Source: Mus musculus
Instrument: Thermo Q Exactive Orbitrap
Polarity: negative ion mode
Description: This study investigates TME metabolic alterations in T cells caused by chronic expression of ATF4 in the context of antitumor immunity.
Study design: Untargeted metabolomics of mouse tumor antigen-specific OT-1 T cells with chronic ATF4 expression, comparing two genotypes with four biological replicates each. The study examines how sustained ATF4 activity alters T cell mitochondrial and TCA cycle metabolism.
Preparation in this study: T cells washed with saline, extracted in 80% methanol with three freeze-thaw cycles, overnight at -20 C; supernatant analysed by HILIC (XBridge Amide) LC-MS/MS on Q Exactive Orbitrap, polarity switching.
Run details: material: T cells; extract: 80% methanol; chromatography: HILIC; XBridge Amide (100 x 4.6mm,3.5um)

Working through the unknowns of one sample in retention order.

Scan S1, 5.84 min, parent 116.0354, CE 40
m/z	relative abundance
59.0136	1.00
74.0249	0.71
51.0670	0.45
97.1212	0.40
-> Likely formula C4H7NO3 ([M-H]-, ion C4H6NO3-). Confidence 0.88. The spectrum may be mixed.
Assigned peaks: 59.0136 C2H3O2- (C2H3NO lost); 74.0249 C2H4NO2- (C2H2O lost)
Candidates for C4H7NO3 [M-H]-, with the chance of each: acetamido acetate, CC(=O)NOC(C)=O (8%); [(2E)-2-hydroxyiminoethyl] acetate, CC(=O)OCC=NO (3%); not listed (89%)

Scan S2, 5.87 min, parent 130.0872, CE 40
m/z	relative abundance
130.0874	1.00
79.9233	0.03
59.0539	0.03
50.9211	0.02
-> Likely formula C6H13NO2 ([M-H]-, ion C6H12NO2-).

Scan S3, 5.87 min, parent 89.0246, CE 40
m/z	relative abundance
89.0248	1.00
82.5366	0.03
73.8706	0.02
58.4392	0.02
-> Composition C3H5O3-; not identified further. Possibly formed in the source.
